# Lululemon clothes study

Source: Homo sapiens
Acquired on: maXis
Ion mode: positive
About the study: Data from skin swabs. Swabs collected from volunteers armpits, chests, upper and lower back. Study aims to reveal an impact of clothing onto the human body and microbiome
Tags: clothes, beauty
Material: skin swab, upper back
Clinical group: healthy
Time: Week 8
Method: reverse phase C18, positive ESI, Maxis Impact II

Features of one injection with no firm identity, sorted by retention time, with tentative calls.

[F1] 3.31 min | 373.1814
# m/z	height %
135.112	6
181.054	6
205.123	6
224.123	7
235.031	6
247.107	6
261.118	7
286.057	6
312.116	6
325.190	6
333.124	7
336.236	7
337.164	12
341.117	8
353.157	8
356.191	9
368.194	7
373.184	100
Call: Precursor loses 2 H2O to 337.164.

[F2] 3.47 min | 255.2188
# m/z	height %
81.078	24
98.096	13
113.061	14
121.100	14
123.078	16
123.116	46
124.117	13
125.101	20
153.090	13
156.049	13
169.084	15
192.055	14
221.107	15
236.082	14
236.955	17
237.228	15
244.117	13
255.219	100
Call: By mass alone: 98.096 C6H12N+.

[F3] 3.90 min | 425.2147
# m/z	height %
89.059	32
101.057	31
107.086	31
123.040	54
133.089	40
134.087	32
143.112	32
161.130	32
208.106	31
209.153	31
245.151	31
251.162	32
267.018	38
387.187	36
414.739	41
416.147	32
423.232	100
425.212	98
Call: Precursor loses C6H12O6 to 245.151. By mass alone: 107.086 C8H11+, 89.059 C4H9O2+.

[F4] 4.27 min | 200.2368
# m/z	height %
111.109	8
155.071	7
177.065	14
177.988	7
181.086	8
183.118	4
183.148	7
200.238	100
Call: Best ion formula, uncertain: C13H30N+.

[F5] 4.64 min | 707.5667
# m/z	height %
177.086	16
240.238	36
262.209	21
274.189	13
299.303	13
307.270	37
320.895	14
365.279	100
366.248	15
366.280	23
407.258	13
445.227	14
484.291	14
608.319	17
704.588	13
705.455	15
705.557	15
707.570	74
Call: The ion is C38H76N4NaO6+. A better scan would help confirm this.

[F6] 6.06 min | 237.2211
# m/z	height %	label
95.086	28	C7H11+
107.084	19	C8H11+
109.101	49	C8H13+
163.143	10
164.152	20
181.038	17
183.118	17
219.212	56	C16H27+ loss of H2O
220.205	20
231.093	20
237.221	100	precursor
Call: Best ion formula, uncertain: C16H29O+.

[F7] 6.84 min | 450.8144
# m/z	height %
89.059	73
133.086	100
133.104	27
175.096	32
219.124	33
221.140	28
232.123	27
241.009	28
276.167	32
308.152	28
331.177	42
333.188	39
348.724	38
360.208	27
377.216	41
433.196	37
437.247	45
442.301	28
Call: By mass alone: 89.059 C4H9O2+.

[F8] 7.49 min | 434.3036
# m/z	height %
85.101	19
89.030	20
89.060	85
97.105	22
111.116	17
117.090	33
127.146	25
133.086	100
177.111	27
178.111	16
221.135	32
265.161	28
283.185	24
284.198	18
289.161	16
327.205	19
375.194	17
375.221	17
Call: By mass alone: 111.116 C8H15+, 89.060 C4H9O2+, 85.101 C6H13+.

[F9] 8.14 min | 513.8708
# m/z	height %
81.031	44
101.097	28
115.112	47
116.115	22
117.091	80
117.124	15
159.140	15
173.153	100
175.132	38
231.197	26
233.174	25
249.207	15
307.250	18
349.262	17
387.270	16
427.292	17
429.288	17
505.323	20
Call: By mass alone: 159.140 C9H19O2+.
